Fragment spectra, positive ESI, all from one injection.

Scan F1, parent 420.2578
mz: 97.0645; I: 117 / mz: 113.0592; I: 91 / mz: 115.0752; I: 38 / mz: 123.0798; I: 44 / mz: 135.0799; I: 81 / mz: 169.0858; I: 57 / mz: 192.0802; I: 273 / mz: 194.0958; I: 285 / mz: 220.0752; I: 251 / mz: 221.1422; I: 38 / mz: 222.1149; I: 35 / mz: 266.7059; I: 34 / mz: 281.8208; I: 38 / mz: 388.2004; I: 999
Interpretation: Composition C20H38NO8+; not identified further. This scan alone may not settle the call. RT 349 s.

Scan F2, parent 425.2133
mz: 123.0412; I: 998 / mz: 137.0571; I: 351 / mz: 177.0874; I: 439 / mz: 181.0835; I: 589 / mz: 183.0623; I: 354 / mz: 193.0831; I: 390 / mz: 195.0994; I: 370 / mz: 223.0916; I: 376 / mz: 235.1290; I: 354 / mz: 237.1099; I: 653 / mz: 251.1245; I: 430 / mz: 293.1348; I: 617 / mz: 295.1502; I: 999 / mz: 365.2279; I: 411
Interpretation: No confident match or formula. RT 405 s.

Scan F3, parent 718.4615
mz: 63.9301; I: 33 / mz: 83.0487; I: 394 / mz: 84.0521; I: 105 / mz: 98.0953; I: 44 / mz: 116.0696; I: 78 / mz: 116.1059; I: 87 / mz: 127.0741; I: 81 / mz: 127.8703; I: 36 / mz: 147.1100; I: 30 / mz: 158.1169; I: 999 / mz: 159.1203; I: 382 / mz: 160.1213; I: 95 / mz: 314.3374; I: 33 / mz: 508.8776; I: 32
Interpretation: Best ion formula, uncertain: C39H64N3O9+. Confidence 0.58. RT 399 s.
Peak assignments: m/z 83.0487 C5H7O+; m/z 98.0953 C6H12N+; m/z 116.0696 C5H10NO2+; m/z 116.1059 C6H14NO+; m/z 127.0741 C7H11O2+; m/z 158.1169 C8H16NO2+

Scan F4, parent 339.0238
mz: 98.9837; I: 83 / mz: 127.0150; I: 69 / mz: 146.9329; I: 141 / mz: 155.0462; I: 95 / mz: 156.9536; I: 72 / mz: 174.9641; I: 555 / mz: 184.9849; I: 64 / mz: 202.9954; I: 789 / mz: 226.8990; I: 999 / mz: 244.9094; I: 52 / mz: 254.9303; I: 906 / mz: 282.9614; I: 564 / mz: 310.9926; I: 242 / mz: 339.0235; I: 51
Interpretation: Best ion formula, uncertain: C8H21O6P2S2+. Confidence 0.61. RT 402 s.
Ranked candidates for C8H20O6P2S2 [M+H]+: CCOP(=O)(OCC)SSP(=O)(OCC)OCC 0.36; not listed 0.64
Peak assignments: m/z 174.9641 C2H8O3PS2+; m/z 202.9954 C4H12O3PS2+; m/z 226.8990 H5O6P2S2+; m/z 254.9303 C2H9O6P2S2+ (C6H12 lost); m/z 282.9614 C4H13O6P2S2+ (C4H8 lost); m/z 310.9926 C6H17O6P2S2+ (C2H4 lost); m/z 339.0235 precursor

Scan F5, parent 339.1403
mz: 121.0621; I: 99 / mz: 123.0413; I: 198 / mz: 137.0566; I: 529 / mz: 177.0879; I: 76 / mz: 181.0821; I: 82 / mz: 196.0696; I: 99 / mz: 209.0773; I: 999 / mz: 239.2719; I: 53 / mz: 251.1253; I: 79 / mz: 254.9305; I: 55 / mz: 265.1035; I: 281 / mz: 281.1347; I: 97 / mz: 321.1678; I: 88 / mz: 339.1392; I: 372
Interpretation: Likely formula C15H24O7 ([M+Na]+, ion C15H24NaO7+). Confidence 0.90. RT 374 s.
Peak assignments: m/z 121.0621 C6H10NaO+; m/z 123.0413 C5H8NaO2+; m/z 137.0566 C6H10NaO2+; m/z 177.0879 C9H14NaO2+; m/z 181.0821 C8H14NaO3+; m/z 209.0773 C9H14NaO4+; m/z 251.1253 C12H20NaO4+ (C3H4O3 lost); m/z 265.1035 C12H18NaO5+ (C3H6O2 lost); m/z 281.1347 C13H22NaO5+ (C2H2O2 lost); m/z 339.1392 precursor

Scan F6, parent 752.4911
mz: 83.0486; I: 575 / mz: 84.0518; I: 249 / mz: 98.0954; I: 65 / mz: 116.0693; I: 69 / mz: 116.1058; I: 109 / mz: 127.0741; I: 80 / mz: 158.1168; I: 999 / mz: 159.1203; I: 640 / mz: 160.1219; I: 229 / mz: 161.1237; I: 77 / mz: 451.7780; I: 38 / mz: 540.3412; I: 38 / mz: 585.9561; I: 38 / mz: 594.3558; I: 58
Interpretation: Best ion formula, uncertain: C41H70NO11+. Confidence 0.65. RT 392 s.
Peak assignments: m/z 83.0486 C5H7O+; m/z 98.0954 C6H12N+; m/z 116.0693 C5H10NO2+; m/z 116.1058 C6H14NO+; m/z 127.0741 C7H11O2+; m/z 158.1168 C8H16NO2+

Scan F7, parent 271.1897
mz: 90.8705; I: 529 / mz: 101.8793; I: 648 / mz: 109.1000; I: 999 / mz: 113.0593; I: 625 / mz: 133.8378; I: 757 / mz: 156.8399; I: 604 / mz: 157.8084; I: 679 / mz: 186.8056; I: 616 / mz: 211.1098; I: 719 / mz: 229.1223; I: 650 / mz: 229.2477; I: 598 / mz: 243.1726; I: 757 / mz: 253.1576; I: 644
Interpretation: Best ion formula, uncertain: C15H27O4+. RT 410 s.

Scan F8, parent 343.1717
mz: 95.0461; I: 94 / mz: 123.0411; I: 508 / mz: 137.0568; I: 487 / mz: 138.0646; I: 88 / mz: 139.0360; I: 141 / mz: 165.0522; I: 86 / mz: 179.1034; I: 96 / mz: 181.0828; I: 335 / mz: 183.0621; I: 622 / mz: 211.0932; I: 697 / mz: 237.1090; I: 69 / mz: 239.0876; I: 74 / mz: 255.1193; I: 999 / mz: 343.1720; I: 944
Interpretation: Likely formula C15H28O7 ([M+Na]+, ion C15H28NaO7+). Confidence 0.85. RT 354 s.
Peak assignments: m/z 95.0461 C4H8NaO+; m/z 123.0411 C5H8NaO2+; m/z 137.0568 C6H10NaO2+; m/z 139.0360 C5H8NaO3+; m/z 165.0522 C7H10NaO3+; m/z 179.1034 C9H16NaO2+; m/z 181.0828 C8H14NaO3+; m/z 183.0621 C7H12NaO4+; m/z 211.0932 C9H16NaO4+; m/z 237.1090 C11H18NaO4+; m/z 239.0876 C10H16NaO5+; m/z 255.1193 C11H20NaO5+ (C4H8O2 lost); m/z 343.1720 precursor

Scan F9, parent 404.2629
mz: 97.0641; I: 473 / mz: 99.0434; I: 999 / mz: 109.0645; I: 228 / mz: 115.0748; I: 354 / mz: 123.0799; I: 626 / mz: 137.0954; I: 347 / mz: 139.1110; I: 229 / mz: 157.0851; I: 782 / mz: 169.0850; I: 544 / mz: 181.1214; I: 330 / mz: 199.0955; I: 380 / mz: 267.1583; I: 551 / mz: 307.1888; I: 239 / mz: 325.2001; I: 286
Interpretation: Best ion formula, uncertain: C20H38NO7+. Confidence 0.61. RT 367 s.
Peak assignments: m/z 97.0641 C6H9O+; m/z 99.0434 C5H7O2+; m/z 109.0645 C7H9O+; m/z 115.0748 C6H11O2+; m/z 123.0799 C8H11O+; m/z 137.0954 C9H13O+; m/z 139.1110 C9H15O+; m/z 157.0851 C8H13O3+; m/z 169.0850 C9H13O3+; m/z 181.1214 C11H17O2+; m/z 199.0955 C10H15O4+; m/z 307.1888 C18H27O4+ (C2H11NO3 lost); m/z 325.2001 C18H29O5+ (C2H9NO2 lost)

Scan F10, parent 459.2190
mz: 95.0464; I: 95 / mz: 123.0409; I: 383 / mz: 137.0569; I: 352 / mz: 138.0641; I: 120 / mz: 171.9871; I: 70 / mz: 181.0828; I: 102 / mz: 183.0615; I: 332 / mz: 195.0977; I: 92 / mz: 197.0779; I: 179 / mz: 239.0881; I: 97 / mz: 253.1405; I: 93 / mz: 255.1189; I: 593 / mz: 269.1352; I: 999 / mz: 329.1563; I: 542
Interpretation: Best ion formula, uncertain: C20H36NaO10+. Confidence 0.59. RT 440 s.
Peak assignments: m/z 95.0464 C4H8NaO+; m/z 123.0409 C5H8NaO2+; m/z 137.0569 C6H10NaO2+; m/z 181.0828 C8H14NaO3+; m/z 183.0615 C7H12NaO4+; m/z 195.0977 C9H16NaO3+; m/z 197.0779 C8H14NaO4+; m/z 239.0881 C10H16NaO5+; m/z 253.1405 C12H22NaO4+; m/z 255.1189 C11H20NaO5+; m/z 269.1352 C12H22NaO5+; m/z 329.1563 C14H26NaO7+

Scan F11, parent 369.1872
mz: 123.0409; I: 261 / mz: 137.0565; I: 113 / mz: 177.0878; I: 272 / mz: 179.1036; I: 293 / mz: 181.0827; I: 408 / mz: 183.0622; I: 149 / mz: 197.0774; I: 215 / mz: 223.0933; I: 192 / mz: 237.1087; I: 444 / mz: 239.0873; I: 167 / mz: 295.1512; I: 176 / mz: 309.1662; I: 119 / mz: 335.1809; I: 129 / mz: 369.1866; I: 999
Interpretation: Likely formula C17H30O7 ([M+Na]+, ion C17H30NaO7+). Confidence 0.82. RT 387 s.
Peak assignments: m/z 123.0409 C5H8NaO2+; m/z 137.0565 C6H10NaO2+; m/z 177.0878 C9H14NaO2+; m/z 179.1036 C9H16NaO2+; m/z 181.0827 C8H14NaO3+; m/z 183.0622 C7H12NaO4+; m/z 197.0774 C8H14NaO4+; m/z 223.0933 C10H16NaO4+; m/z 237.1087 C11H18NaO4+; m/z 239.0873 C10H16NaO5+; m/z 295.1512 C14H24NaO5+ (C3H6O2 lost); m/z 309.1662 C15H26NaO5+ (C2H4O2 lost); m/z 369.1866 precursor

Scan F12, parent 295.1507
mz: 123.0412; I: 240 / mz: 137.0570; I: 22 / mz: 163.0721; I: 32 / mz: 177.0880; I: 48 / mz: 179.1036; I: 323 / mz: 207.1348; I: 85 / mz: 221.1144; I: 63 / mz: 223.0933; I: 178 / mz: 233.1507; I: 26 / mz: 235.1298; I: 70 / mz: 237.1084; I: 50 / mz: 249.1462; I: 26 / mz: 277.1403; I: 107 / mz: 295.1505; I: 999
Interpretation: Best ion formula, uncertain: C14H24NaO5+. Confidence 0.68. RT 347 s.
Peak assignments: m/z 123.0412 C5H8NaO2+; m/z 137.0570 C6H10NaO2+; m/z 163.0721 C8H12NaO2+; m/z 177.0880 C9H14NaO2+; m/z 179.1036 C9H16NaO2+; m/z 207.1348 C11H20NaO2+ (C3H4O3 lost); m/z 221.1144 C11H18NaO3+ (C3H6O2 lost); m/z 223.0933 C10H16NaO4+ (C4H8O lost); m/z 233.1507 C13H22NaO2+ (CH2O3 lost); m/z 235.1298 C12H20NaO3+ (C2H4O2 lost); m/z 237.1084 C11H18NaO4+ (C3H6O lost); m/z 277.1403 C14H22NaO4+ (H2O lost); m/z 295.1505 precursor

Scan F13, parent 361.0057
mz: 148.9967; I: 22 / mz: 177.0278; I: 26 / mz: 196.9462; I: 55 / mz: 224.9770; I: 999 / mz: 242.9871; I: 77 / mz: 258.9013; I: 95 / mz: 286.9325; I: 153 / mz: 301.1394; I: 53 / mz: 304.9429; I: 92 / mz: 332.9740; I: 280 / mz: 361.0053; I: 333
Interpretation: Likely inorganic or metal-containing ion. Confidence 0.80. RT 403 s.

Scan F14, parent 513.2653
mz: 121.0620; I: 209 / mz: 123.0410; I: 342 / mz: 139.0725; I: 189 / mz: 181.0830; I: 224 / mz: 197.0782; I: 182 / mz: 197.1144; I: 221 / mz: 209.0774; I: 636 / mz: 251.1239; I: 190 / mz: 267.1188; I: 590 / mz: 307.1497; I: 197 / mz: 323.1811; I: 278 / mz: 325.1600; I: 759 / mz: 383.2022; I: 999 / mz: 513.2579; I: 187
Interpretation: Likely formula C24H42O10 ([M+Na]+, ion C24H42NaO10+). Confidence 0.78. RT 405 s.
Peak assignments: m/z 121.0620 C6H10NaO+; m/z 123.0410 C5H8NaO2+; m/z 139.0725 C6H12NaO2+; m/z 181.0830 C8H14NaO3+; m/z 197.0782 C8H14NaO4+; m/z 197.1144 C9H18NaO3+; m/z 209.0774 C9H14NaO4+; m/z 251.1239 C12H20NaO4+; m/z 267.1188 C12H20NaO5+; m/z 307.1497 C15H24NaO5+; m/z 323.1811 C16H28NaO5+; m/z 325.1600 C15H26NaO6+; m/z 383.2022 C18H32NaO7+

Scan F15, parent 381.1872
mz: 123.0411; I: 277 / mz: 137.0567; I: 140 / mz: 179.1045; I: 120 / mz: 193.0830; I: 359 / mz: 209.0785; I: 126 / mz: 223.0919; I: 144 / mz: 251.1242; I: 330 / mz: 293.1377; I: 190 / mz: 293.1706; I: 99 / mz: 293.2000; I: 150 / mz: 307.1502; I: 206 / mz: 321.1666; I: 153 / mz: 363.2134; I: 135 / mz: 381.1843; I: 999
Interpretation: Neutral losses: C2H4O2 to 321.1666. Candidate ion formulas, none certain: C18H30NaO7+, score 0.16. RT 419 s.

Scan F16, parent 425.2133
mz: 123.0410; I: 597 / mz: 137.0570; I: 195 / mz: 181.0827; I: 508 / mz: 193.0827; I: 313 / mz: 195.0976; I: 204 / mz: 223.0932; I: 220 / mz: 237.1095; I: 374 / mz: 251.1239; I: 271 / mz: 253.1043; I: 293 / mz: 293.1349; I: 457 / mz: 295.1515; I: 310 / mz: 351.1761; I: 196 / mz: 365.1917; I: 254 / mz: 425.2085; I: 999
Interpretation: Neutral losses: C2H4O2 to 365.1917. Candidate ion formulas, none certain: C20H34NaO8+, score 0.35. RT 369 s.

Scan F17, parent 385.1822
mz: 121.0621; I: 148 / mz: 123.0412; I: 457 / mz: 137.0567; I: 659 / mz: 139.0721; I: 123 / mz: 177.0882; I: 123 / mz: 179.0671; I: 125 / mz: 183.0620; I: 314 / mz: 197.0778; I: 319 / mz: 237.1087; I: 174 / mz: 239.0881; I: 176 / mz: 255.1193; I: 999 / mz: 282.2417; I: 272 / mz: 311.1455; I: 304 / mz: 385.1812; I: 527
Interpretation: Best ion formula, uncertain: C17H30NaO8+. Confidence 0.60. RT 414 s.
Peak assignments: m/z 121.0621 C6H10NaO+; m/z 123.0412 C5H8NaO2+; m/z 137.0567 C6H10NaO2+; m/z 139.0721 C6H12NaO2+; m/z 177.0882 C9H14NaO2+; m/z 179.0671 C8H12NaO3+; m/z 183.0620 C7H12NaO4+; m/z 197.0778 C8H14NaO4+; m/z 237.1087 C11H18NaO4+; m/z 239.0881 C10H16NaO5+; m/z 255.1193 C11H20NaO5+; m/z 311.1455 C14H24NaO6+ (C3H6O2 lost); m/z 385.1812 precursor

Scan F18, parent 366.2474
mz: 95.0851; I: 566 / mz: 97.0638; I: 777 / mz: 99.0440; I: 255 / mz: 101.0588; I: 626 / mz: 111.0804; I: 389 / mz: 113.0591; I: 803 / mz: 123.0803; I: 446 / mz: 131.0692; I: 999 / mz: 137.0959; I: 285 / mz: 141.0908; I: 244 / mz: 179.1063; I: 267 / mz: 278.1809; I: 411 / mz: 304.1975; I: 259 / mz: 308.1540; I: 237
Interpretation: Candidate ion formulas, none certain: C17H36NO7+, score 0.77. If C17H36NO7+: main product ions: 179.1063 C11H15O2+, 141.0908 C8H13O2+, 137.0959 C9H13O+, 131.0692 C6H11O3+, 123.0803 C8H11O+, 113.0591 C6H9O2+, 111.0804 C7H11O+, 101.0588 C5H9O2+, 99.0440 C5H7O2+, 97.0638 C6H9O+, 95.0851 C7H11+. RT 355 s.

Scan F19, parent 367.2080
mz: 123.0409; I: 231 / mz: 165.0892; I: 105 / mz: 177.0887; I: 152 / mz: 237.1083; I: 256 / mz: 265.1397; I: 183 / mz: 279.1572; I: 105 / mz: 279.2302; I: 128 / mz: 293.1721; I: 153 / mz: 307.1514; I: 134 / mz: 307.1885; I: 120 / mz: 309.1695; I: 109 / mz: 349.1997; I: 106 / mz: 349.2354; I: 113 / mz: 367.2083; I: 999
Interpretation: Likely formula C18H32O6 ([M+Na]+, ion C18H32NaO6+). Confidence 0.84. RT 438 s.
Peak assignments: m/z 123.0409 C5H8NaO2+; m/z 177.0887 C9H14NaO2+; m/z 237.1083 C11H18NaO4+; m/z 265.1397 C13H22NaO4+; m/z 279.1572 C16H23O4+ (C2H9NaO2 lost); m/z 293.1721 C15H26NaO4+ (C3H6O2 lost); m/z 307.1514 C15H24NaO5+ (C3H8O lost); m/z 307.1885 C18H27O4+ (H5NaO2 lost); m/z 367.2083 precursor

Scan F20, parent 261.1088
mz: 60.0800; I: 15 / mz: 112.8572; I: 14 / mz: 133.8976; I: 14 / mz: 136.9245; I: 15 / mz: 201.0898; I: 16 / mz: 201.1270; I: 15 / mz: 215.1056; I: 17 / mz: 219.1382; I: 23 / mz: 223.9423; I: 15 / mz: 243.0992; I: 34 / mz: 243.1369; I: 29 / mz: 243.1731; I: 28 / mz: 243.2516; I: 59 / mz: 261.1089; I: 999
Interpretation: Best ion formula, uncertain: C13H18NaO4+. This scan alone may not settle the call. RT 400 s.

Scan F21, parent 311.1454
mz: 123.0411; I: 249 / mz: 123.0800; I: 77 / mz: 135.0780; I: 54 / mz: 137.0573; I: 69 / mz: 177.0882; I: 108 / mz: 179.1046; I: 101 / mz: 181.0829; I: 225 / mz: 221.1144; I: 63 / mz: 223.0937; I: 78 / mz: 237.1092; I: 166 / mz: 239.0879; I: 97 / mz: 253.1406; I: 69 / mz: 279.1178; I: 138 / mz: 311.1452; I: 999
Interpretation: Best ion formula, uncertain: C14H24NaO6+. Confidence 0.69. RT 370 s.
Peak assignments: m/z 123.0411 C5H8NaO2+; m/z 123.0800 C8H11O+; m/z 135.0780 C7H12NaO+; m/z 137.0573 C6H10NaO2+; m/z 177.0882 C9H14NaO2+; m/z 181.0829 C8H14NaO3+; m/z 221.1144 C11H18NaO3+ (C3H6O3 lost); m/z 223.0937 C10H16NaO4+ (C4H8O2 lost); m/z 237.1092 C11H18NaO4+ (C3H6O2 lost); m/z 239.0879 C10H16NaO5+ (C4H8O lost); m/z 253.1406 C12H22NaO4+ (C2H2O2 lost); m/z 311.1452 precursor

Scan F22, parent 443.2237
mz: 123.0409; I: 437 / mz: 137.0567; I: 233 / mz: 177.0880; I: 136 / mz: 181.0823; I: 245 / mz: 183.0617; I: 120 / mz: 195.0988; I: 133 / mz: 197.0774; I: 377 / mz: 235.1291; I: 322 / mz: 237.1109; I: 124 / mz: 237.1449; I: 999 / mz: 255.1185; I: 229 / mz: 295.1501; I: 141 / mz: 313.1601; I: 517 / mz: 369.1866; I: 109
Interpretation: Likely formula C20H36O9 ([M+Na]+, ion C20H36NaO9+). Confidence 0.78. RT 422 s.
Peak assignments: m/z 123.0409 C5H8NaO2+; m/z 137.0567 C6H10NaO2+; m/z 177.0880 C9H14NaO2+; m/z 181.0823 C8H14NaO3+; m/z 183.0617 C7H12NaO4+; m/z 195.0988 C9H16NaO3+; m/z 197.0774 C8H14NaO4+; m/z 235.1291 C12H20NaO3+; m/z 237.1109 C13H17O4+; m/z 237.1449 C12H22NaO3+; m/z 255.1185 C11H20NaO5+; m/z 295.1501 C14H24NaO5+; m/z 313.1601 C14H26NaO6+; m/z 369.1866 C17H30NaO7+ (C3H6O2 lost)

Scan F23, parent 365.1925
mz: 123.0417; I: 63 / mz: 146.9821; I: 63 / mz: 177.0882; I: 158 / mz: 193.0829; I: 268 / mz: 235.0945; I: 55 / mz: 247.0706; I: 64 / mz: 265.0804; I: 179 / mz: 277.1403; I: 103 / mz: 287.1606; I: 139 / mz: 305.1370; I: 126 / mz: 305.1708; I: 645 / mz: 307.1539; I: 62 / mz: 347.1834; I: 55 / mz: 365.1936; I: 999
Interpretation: Likely formula C18H30O6 ([M+Na]+, ion C18H30NaO6+). Confidence 0.74. RT 434 s.
Peak assignments: m/z 123.0417 C5H8NaO2+; m/z 177.0882 C9H14NaO2+; m/z 193.0829 C9H14NaO3+; m/z 277.1403 C14H22NaO4+ (C4H8O2 lost); m/z 287.1606 C16H24NaO3+ (C2H6O3 lost); m/z 305.1708 C16H26NaO4+ (C2H4O2 lost); m/z 365.1936 precursor

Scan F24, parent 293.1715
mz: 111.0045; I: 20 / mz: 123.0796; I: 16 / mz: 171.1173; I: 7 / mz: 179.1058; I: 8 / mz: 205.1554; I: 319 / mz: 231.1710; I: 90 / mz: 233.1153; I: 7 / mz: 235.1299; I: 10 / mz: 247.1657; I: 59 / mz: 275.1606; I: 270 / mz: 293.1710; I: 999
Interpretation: Likely formula C15H26O4 ([M+Na]+, ion C15H26NaO4+). Confidence 0.85. RT 406 s.
Peak assignments: m/z 111.0045 C3H4NaO3+; m/z 123.0796 C8H11O+; m/z 205.1554 C12H22NaO+ (C3H4O3 lost); m/z 231.1710 C14H24NaO+ (CH2O3 lost); m/z 247.1657 C14H24NaO2+ (CH2O2 lost); m/z 275.1606 C15H24NaO3+ (H2O lost); m/z 293.1710 precursor

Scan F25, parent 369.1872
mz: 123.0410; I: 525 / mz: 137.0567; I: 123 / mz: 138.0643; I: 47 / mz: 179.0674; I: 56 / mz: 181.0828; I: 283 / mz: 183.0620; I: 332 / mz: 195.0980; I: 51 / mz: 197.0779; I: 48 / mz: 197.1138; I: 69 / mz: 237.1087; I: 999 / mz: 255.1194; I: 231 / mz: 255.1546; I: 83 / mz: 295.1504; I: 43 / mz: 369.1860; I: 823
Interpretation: Likely formula C17H30O7 ([M+Na]+, ion C17H30NaO7+). Confidence 0.89. RT 359 s.
Peak assignments: m/z 123.0410 C5H8NaO2+; m/z 137.0567 C6H10NaO2+; m/z 179.0674 C8H12NaO3+; m/z 181.0828 C8H14NaO3+; m/z 183.0620 C7H12NaO4+; m/z 195.0980 C9H16NaO3+; m/z 197.0779 C8H14NaO4+; m/z 197.1138 C9H18NaO3+; m/z 237.1087 C11H18NaO4+; m/z 255.1194 C11H20NaO5+; m/z 255.1546 C12H24NaO4+; m/z 295.1504 C14H24NaO5+ (C3H6O2 lost); m/z 369.1860 precursor

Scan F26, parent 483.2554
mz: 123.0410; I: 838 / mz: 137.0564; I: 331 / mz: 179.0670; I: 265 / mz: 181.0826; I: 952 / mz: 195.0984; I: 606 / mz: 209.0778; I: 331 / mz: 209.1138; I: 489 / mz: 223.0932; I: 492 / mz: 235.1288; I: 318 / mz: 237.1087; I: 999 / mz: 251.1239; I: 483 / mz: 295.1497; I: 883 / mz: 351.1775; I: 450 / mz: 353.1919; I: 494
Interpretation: Candidate ion formulas, none certain: C23H40NaO9+, score 0.29. RT 419 s.

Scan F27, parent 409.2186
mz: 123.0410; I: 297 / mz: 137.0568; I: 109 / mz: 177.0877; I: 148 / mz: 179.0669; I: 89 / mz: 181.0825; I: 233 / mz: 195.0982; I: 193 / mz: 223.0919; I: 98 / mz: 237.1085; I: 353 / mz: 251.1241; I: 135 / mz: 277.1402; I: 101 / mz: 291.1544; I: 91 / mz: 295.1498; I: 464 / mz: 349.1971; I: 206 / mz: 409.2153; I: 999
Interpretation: Neutral losses: C2H4O2 to 349.1971. Candidate ion formulas, none certain: C20H34NaO7+, score 0.21. RT 420 s.

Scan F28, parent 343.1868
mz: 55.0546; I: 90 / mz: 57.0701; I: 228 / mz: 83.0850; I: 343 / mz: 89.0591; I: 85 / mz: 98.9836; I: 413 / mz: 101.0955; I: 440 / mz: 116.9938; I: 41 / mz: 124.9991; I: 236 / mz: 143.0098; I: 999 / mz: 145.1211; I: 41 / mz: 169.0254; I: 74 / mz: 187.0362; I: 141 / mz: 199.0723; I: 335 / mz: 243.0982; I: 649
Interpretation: [M+H]+ of C14H31O7P; best candidate, uncertain: bis(2-butoxyethyl) 2-hydroxyethyl phosphate, CCCCOCCOP(=O)(OCCO)OCCOCCCC. Class: Organic phosphoric acids and derivatives. Confidence 0.62. RT 436 s.
Ranked candidates for C14H31O7P [M+H]+: bis(2-butoxyethyl) 2-hydroxyethyl phosphate, CCCCOCCOP(=O)(OCCO)OCCOCCCC 0.62; CCCCOCCOCCOP(=O)(O)OCCOCCCC (in silico) 0.05; not listed 0.33
Peak assignments: m/z 55.0546 C4H7+; m/z 57.0701 C4H9+; m/z 83.0850 C6H11+; m/z 89.0591 C4H9O2+; m/z 98.9836 H4O4P+; m/z 101.0955 C6H13O+; m/z 124.9991 C2H6O4P+; m/z 143.0098 C2H8O5P+; m/z 145.1211 C8H17O2+; m/z 169.0254 C4H10O5P+; m/z 187.0362 C4H12O6P+; m/z 199.0723 C6H16O5P+; m/z 243.0982 C8H20O6P+

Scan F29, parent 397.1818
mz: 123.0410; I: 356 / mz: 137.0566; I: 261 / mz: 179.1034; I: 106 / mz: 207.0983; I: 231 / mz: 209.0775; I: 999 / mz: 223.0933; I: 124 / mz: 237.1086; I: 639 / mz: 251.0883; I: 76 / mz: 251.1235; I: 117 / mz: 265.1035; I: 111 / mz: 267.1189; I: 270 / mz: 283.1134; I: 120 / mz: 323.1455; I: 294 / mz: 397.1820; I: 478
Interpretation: Likely formula C18H30O8 ([M+Na]+, ion C18H30NaO8+). Confidence 0.90. RT 346 s.
Peak assignments: m/z 123.0410 C5H8NaO2+; m/z 137.0566 C6H10NaO2+; m/z 179.1034 C9H16NaO2+; m/z 207.0983 C10H16NaO3+; m/z 209.0775 C9H14NaO4+; m/z 223.0933 C10H16NaO4+; m/z 237.1086 C11H18NaO4+; m/z 251.0883 C11H16NaO5+; m/z 251.1235 C12H20NaO4+; m/z 265.1035 C12H18NaO5+; m/z 267.1189 C12H20NaO5+; m/z 283.1134 C12H20NaO6+; m/z 323.1455 C15H24NaO6+ (C3H6O2 lost); m/z 397.1820 precursor

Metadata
Acquired on: LTQ Orbitrap Elite
Study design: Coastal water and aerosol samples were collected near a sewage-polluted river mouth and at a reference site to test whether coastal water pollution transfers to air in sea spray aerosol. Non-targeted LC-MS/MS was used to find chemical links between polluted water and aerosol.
Run type: standard
Material: sea spray aerosol on filter
Data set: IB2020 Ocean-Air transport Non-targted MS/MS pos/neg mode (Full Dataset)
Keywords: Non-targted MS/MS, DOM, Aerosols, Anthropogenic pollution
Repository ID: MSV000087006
